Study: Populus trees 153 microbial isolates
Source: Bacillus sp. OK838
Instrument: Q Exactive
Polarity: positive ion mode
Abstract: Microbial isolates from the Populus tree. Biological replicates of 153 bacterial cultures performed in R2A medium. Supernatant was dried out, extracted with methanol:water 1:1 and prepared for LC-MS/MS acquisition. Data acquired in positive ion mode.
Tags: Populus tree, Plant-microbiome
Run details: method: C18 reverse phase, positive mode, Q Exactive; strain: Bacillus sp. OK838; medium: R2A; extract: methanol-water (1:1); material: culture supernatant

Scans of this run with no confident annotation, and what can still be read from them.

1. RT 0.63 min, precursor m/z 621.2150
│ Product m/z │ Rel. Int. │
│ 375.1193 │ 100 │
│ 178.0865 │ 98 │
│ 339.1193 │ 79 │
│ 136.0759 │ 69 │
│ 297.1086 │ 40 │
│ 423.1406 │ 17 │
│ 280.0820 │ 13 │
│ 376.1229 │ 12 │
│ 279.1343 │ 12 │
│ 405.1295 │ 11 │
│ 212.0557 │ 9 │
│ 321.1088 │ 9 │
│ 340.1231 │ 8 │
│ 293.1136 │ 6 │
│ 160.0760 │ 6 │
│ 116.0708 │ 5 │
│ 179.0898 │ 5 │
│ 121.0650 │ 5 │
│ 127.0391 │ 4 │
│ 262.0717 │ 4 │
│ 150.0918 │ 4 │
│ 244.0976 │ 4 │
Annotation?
Mass differences fit C12H20O10 to 297.1086. By mass alone: 136.0759 C8H10NO+, 116.0708 C5H10NO2+. Commonly read as 136.0759 (tyrosine immonium), though other structures fit.

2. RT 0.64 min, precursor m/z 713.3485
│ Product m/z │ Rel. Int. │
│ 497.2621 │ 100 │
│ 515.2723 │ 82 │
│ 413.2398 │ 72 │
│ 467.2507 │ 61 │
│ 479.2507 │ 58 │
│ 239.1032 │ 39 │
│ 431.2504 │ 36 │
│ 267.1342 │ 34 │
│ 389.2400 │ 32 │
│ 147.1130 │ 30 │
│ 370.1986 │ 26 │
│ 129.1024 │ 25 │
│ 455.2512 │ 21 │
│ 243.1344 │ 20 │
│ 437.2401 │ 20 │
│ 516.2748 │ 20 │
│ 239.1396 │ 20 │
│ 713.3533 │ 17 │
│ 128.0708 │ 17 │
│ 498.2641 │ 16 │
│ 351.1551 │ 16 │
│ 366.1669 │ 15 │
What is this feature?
By mass alone: 147.1130 C6H15N2O2+, 128.0708 C6H10NO2+.

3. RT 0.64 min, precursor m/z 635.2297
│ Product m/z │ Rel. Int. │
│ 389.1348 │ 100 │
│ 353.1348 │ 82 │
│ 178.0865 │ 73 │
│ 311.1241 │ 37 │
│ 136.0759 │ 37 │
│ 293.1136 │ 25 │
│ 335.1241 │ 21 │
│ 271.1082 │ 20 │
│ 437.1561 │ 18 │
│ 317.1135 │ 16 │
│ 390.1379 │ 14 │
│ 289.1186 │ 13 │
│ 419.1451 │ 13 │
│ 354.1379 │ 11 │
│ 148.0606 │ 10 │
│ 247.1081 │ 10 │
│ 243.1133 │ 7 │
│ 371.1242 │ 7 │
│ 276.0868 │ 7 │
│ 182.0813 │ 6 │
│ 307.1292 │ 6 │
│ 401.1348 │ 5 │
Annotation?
Mass differences fit C12H20O10 to 311.1241. By mass alone: 148.0606 C5H10NO4+, 136.0759 C8H10NO+. Commonly read as 136.0759 (tyrosine immonium), though other structures fit.

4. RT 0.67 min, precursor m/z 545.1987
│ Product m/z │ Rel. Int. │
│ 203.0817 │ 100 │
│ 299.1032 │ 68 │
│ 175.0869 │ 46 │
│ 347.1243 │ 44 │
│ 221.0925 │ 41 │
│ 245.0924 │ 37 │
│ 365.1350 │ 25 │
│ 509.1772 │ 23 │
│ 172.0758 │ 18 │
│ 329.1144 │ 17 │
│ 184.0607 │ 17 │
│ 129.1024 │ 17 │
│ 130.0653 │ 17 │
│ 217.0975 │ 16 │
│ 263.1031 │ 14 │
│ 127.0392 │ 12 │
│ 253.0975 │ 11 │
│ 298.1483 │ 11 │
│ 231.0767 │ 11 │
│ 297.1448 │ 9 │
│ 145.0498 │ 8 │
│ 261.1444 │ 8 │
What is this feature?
Candidate ion formulas, none certain: C24H37N2O8S2+ (score 0.08, explains 100%). Mass differences fit 2 H2O to 509.1772, C6H12O6 to 365.1350, C12H20O10 to 221.0925. By mass alone: 145.0498 C6H9O4+, 130.0653 C9H8N+, 127.0392 C6H7O3+. Commonly read as 130.0653 (indole methylene), though other structures fit.

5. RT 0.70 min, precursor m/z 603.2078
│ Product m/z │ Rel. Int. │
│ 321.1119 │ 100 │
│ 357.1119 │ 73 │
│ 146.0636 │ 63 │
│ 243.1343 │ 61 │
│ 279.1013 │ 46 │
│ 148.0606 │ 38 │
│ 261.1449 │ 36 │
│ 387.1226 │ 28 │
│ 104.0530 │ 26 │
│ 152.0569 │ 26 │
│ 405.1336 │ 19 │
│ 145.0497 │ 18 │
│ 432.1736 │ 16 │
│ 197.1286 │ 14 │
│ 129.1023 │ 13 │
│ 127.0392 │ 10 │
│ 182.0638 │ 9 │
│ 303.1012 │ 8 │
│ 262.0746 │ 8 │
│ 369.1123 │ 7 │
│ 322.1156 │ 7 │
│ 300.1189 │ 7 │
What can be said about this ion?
Mass differences fit C12H20O10 to 279.1013. By mass alone: 148.0606 C5H10NO4+, 145.0497 C6H9O4+, 127.0392 C6H7O3+.

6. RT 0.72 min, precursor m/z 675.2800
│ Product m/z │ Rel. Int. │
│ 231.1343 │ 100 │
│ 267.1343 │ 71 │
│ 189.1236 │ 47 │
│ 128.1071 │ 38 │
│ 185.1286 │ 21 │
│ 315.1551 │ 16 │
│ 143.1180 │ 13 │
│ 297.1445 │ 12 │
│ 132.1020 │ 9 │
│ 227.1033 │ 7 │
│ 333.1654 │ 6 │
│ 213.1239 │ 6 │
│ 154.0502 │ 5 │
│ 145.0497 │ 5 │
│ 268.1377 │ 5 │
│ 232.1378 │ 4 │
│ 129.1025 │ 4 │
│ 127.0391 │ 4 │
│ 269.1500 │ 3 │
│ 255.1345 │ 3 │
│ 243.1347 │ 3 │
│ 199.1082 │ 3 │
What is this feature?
By mass alone: 154.0502 C7H8NO3+, 143.1180 C7H15N2O+, 132.1020 C6H14NO2+, 128.1071 C7H14NO+.

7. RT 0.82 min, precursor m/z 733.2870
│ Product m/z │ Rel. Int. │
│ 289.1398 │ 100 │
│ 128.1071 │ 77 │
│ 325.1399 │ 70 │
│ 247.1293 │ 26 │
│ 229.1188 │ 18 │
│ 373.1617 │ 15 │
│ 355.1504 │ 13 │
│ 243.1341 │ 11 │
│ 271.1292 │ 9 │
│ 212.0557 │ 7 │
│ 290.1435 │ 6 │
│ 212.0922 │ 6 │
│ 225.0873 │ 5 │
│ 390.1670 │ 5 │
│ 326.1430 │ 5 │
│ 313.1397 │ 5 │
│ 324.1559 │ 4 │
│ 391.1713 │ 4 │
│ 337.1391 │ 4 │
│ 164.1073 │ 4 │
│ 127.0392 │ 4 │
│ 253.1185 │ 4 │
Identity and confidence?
Candidate ion formulas, none certain: C28H49N2O20+ (score 0.83, explains 97%). If C28H49N2O20+: peaks explained: 391.1713 C16H27N2O9+, 373.1617 C16H25N2O8+, 355.1504 C16H23N2O7+, 337.1391 C16H21N2O6+, 325.1399 C15H21N2O6+, 313.1397 C14H21N2O6+, 289.1398 C12H21N2O6+, 271.1292 C12H19N2O5+, 247.1293 C10H19N2O5+, 243.1341 C11H19N2O4+, 229.1188 C10H17N2O4+, 225.0873 C10H13N2O4+, 212.0922 C10H14NO4+, 212.0557 C9H10NO5+, 128.1071 C7H14NO+.

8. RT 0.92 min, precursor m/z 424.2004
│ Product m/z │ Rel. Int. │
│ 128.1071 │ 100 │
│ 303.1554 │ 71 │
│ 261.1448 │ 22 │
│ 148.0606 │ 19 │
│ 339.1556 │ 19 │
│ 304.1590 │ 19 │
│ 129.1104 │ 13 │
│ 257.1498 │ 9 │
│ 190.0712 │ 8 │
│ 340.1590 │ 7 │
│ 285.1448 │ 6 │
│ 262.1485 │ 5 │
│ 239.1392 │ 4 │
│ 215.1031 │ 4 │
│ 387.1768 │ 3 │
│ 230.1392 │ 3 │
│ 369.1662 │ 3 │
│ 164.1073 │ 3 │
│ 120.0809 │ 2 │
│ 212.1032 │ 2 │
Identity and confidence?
Likely formula C17H30N2O10 ([M+H]+, ion C17H31N2O10+). The selected precursor is its M+1 isotope peak. (p = 0.81)

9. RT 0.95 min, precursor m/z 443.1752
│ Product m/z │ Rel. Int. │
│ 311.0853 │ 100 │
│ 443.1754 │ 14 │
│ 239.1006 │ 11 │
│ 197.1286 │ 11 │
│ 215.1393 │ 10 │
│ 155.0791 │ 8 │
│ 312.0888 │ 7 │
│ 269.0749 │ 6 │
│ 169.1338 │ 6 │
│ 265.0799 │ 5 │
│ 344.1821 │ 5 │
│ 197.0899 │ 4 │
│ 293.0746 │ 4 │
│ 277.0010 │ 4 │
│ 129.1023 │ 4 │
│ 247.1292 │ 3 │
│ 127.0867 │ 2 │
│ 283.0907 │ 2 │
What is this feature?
[M+Na]+ of C16H28N4O9; probably Schizokinen, CC(=O)N(O)CCCNC(=O)CC(O)(CC(=O)NCCCN(O)C(C)=O)C(=O)O or a near isomer. Class: Fatty Acyls. (p = 0.81).
Peaks:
155.0791 = C5H12N2NaO2+
169.1338 = C9H17N2O+
197.0899 = C7H14N2NaO3+
197.1286 = C10H17N2O2+
215.1393 = C10H19N2O3+
239.1006 = C9H16N2NaO4+
265.0799 = C10H14N2NaO5+
269.0749 = C9H14N2NaO6+
311.0853 = C11H16N2NaO7+
344.1821 = C15H26N3O6+ loss of CH2NNaO3
443.1754 = C16H28N4NaO9+ precursor
Possible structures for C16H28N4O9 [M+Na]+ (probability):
Schizokinen, CC(=O)N(O)CCCNC(=O)CC(O)(CC(=O)NCCCN(O)C(C)=O)C(=O)O (0.16)
something else (0.84)

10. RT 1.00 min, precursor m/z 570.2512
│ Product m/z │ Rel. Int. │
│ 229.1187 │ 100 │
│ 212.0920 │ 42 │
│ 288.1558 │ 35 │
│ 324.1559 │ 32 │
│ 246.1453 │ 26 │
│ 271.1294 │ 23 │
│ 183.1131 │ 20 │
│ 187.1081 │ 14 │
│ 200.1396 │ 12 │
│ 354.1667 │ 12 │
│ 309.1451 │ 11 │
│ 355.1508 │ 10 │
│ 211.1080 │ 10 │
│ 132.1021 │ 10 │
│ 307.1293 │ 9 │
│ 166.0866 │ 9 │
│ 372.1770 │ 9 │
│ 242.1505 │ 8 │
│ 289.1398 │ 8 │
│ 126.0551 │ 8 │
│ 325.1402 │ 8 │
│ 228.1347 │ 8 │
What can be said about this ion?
Candidate ion formulas, none certain: C22H40N3O14+ (score 0.30, explains 96%). Mass differences fit C12H20O10 to 246.1453. By mass alone: 166.0866 C9H12NO2+, 132.1021 C6H14NO2+, 126.0551 C6H8NO2+.

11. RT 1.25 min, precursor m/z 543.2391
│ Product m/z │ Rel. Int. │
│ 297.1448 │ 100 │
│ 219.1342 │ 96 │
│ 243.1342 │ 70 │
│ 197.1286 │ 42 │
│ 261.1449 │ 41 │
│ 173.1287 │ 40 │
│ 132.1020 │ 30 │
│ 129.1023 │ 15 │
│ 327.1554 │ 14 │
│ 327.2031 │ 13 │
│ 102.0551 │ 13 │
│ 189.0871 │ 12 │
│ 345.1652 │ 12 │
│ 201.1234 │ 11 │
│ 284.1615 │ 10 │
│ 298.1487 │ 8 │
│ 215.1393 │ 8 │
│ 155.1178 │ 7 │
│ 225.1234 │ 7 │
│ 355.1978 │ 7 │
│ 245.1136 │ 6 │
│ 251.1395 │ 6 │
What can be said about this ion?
Ion formula probably C21H39N2O14+. (p = 0.75).
Peaks:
102.0551 = C4H8NO2+
132.1020 = C6H14NO2+
155.1178 = C8H15N2O+
173.1287 = C8H17N2O2+
189.0871 = C7H13N2O4+
197.1286 = C10H17N2O2+
201.1234 = C9H17N2O3+
215.1393 = C10H19N2O3+
219.1342 = C9H19N2O4+
225.1234 = C11H17N2O3+
243.1342 = C11H19N2O4+
245.1136 = C10H17N2O5+
251.1395 = C13H19N2O3+
261.1449 = C11H21N2O5+
297.1448 = C14H21N2O5+
327.2031 = C17H29NO5+•
345.1652 = C15H25N2O7+
355.1978 = C15H31O9+

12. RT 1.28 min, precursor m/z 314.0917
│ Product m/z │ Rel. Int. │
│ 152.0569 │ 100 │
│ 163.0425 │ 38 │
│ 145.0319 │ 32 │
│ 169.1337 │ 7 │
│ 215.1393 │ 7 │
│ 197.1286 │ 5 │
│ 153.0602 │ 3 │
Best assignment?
Likely CSCC1OC(n2cnc3c(=O)[nH]c(N)nc32)C(O)C1O (C11H15N5O4S, [M+H]+). Class: 5'-deoxyribonucleosides. (p = 0.74).
Peaks:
145.0319 = C6H9O2S+
152.0569 = C5H6N5O+ protonated guanine
163.0425 = C6H11O3S+ (piece *C1OC(CSC)C(O)C1O)
Possible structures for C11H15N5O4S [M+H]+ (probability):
CSCC1OC(n2cnc3c(=O)[nH]c(N)nc32)C(O)C1O (0.74)
something else (0.26)

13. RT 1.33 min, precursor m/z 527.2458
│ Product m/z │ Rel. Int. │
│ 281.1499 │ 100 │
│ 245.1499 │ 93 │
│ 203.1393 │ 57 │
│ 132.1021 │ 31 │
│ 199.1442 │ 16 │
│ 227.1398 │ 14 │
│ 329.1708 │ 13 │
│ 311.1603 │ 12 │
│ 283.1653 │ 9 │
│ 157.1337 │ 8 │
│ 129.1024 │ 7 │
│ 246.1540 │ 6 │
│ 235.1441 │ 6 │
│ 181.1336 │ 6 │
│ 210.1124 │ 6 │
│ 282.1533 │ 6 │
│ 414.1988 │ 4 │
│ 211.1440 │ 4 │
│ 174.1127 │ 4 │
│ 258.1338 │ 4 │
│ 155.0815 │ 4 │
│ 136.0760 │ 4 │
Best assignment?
Mass differences fit C12H20O10 to 203.1393. By mass alone: 157.1337 C8H17N2O+, 132.1021 C6H14NO2+.

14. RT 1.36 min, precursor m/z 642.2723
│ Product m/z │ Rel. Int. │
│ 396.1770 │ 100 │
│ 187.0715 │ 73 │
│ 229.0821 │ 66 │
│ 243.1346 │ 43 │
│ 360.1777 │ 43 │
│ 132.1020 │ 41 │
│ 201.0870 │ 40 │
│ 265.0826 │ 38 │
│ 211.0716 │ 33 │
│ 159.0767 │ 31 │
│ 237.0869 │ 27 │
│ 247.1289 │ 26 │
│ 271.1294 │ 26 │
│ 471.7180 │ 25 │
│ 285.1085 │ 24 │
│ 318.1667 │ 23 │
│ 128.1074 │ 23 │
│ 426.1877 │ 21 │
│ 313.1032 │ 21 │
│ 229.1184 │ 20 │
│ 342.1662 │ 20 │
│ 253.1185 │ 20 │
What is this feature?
Mass differences fit C12H20O10 to 318.1667. By mass alone: 159.0767 C6H11N2O3+, 132.1020 C6H14NO2+, 128.1074 C7H14NO+.

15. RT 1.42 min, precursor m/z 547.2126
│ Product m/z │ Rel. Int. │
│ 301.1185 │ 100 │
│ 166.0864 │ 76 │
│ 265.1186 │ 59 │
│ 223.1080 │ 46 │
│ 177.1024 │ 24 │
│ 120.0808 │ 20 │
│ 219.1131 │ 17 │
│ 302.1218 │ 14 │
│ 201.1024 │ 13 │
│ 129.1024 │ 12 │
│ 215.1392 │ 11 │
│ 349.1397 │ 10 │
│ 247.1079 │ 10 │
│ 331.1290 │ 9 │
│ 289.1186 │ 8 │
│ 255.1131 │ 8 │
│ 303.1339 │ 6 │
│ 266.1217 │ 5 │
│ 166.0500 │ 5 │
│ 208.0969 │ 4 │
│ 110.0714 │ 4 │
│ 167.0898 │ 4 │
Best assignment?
Mass differences fit C12H20O10 to 223.1080.

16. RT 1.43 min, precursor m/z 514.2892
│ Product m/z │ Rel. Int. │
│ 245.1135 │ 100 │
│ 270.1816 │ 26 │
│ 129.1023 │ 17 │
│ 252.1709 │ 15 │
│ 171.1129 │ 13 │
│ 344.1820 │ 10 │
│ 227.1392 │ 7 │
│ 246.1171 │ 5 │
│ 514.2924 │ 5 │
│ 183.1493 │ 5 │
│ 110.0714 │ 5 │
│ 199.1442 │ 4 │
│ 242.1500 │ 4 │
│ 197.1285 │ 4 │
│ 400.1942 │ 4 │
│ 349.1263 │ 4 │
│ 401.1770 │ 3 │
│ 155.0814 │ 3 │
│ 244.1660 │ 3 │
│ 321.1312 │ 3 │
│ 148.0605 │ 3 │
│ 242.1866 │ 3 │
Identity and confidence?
Likely formula C23H39N5O8 ([M+H]+, ion C23H40N5O8+). (p = 0.87).
Peaks:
110.0714 = C5H8N3+
171.1129 = C8H15N2O2+
183.1493 = C10H19N2O+
199.1442 = C10H19N2O2+
227.1392 = C11H19N2O3+
245.1135 = C10H17N2O5+
252.1709 = C13H22N3O2+
270.1816 = C13H24N3O3+
344.1820 = C15H26N3O6+
514.2924 = C23H40N5O8+ precursor

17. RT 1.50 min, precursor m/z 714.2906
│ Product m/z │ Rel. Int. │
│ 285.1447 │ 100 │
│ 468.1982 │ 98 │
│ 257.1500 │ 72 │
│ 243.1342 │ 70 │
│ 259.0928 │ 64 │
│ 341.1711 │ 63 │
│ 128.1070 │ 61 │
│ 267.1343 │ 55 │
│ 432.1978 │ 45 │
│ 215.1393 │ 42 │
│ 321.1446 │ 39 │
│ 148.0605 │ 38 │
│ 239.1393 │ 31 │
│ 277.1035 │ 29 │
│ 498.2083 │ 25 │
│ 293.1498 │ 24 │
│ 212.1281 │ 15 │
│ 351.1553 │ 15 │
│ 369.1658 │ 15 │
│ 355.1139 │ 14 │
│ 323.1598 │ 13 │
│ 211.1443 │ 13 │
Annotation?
By mass alone: 128.1070 C7H14NO+.

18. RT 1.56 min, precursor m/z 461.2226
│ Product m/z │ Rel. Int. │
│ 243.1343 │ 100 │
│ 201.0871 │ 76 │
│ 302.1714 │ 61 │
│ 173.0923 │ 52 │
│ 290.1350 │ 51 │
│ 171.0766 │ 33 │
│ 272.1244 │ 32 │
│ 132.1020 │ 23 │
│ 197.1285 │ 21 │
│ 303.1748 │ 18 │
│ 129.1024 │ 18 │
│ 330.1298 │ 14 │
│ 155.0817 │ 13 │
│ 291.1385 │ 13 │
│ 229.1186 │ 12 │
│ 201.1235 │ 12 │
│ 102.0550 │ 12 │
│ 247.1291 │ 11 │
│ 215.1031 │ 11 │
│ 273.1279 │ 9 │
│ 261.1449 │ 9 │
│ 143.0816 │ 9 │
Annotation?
Ion formula probably C19H33N4O9+. A better scan would help confirm this. (p = 0.65).
Peaks:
102.0550 = C4H8NO2+
132.1020 = C6H14NO2+
143.0816 = C6H11N2O2+
155.0817 = C7H11N2O2+
171.0766 = C7H11N2O3+
173.0923 = C7H13N2O3+
197.1285 = C10H17N2O2+
201.0871 = C8H13N2O4+
201.1235 = C9H17N2O3+
215.1031 = C9H15N2O4+
229.1186 = C10H17N2O4+
243.1343 = C11H19N2O4+
247.1291 = C10H19N2O5+
261.1449 = C11H21N2O5+
272.1244 = C11H18N3O5+
290.1350 = C11H20N3O6+
302.1714 = C13H24N3O5+
330.1298 = C13H20N3O7+

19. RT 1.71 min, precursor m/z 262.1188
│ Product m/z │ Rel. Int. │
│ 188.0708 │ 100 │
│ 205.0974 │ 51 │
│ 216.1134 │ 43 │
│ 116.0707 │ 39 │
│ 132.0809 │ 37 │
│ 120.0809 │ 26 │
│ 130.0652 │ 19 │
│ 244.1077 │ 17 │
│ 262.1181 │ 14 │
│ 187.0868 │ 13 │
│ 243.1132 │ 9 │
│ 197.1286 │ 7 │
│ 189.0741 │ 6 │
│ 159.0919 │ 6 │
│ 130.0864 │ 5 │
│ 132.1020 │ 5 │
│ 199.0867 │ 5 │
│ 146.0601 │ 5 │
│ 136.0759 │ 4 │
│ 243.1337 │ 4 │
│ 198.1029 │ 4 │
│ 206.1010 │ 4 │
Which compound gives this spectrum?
[M+H]+ of C13H15N3O3; a weak lead is Glycyl-tryptophan, NCC(=O)NC(Cc1c[nH]c2ccccc12)C(=O)O or something close to it. Class: Carboxylic acids and derivatives. (p = 0.65).
Peaks:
116.0707 = C5H10NO2+
130.0652 = C9H8N+
130.0864 = C6H12NO2+
132.0809 = C9H10N+
136.0759 = C8H10NO+
146.0601 = C9H8NO+
159.0919 = C10H11N2+
187.0868 = C11H11N2O+ loss of C2H5NO2
188.0708 = C11H10NO2+ loss of C2H6N2O
199.0867 = C12H11N2O+ loss of CH5NO2
205.0974 = C11H13N2O2+ loss of C2H3NO
216.1134 = C12H14N3O+ loss of CH2O2
244.1077 = C13H14N3O2+ loss of H2O
262.1181 = C13H16N3O3+ precursor
Possible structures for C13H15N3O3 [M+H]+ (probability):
Glycyl-tryptophan, NCC(=O)NC(Cc1c[nH]c2ccccc12)C(=O)O (0.65)
something else (0.35)

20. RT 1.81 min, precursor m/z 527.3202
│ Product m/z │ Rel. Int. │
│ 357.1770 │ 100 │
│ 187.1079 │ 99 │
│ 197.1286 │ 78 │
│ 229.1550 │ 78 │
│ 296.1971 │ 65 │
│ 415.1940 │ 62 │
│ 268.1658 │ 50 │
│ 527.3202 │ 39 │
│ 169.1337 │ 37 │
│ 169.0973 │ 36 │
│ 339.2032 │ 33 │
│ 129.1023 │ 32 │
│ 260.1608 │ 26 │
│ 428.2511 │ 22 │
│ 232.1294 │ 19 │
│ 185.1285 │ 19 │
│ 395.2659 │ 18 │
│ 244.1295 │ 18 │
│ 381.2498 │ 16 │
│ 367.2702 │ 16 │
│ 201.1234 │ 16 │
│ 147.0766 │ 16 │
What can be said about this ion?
By mass alone: 169.1337 C9H17N2O+, 169.0973 C8H13N2O2+, 147.0766 C5H11N2O3+.

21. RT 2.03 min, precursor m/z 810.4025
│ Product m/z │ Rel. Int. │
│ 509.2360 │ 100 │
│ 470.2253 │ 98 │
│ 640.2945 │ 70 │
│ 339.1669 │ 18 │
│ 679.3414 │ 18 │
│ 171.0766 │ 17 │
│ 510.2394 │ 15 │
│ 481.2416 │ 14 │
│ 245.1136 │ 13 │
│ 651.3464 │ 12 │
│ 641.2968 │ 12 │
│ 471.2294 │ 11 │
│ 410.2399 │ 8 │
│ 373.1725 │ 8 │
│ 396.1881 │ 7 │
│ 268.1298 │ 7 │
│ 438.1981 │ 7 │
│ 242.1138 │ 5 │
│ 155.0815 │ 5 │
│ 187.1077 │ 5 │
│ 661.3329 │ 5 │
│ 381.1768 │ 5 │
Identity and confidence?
Ion formula probably C35H56N9O13+. (p = 0.60).
Peaks:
155.0815 = C7H11N2O2+
171.0766 = C7H11N2O3+
187.1077 = C8H15N2O3+
242.1138 = C10H16N3O4+
245.1136 = C10H17N2O5+
679.3414 = C30H47N8O10+

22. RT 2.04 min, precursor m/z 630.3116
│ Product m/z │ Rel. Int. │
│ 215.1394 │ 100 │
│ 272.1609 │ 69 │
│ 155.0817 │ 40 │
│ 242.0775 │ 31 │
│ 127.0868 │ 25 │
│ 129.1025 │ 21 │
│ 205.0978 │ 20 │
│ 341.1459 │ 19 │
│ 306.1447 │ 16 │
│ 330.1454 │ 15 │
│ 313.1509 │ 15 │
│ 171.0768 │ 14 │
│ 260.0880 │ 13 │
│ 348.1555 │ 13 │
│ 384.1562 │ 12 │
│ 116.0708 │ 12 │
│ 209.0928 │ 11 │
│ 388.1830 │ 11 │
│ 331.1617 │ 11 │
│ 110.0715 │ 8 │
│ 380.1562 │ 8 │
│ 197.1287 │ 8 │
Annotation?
Likely formula C26H43N7O11 ([M+H]+, ion C26H44N7O11+). Class: Polypeptides. (p = 0.89).
Peaks:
110.0715 = C5H8N3+
116.0708 = C5H10NO2+
127.0868 = C6H11N2O+
155.0817 = C7H11N2O2+
171.0768 = C7H11N2O3+
197.1287 = C10H17N2O2+
205.0978 = C11H13N2O2+
209.0928 = C10H13N2O3+
215.1394 = C10H19N2O3+
242.0775 = C9H12N3O5+
260.0880 = C9H14N3O6+
272.1609 = C12H22N3O4+
306.1447 = C15H20N3O4+
313.1509 = C13H21N4O5+
331.1617 = C13H23N4O6+
348.1555 = C17H22N3O5+
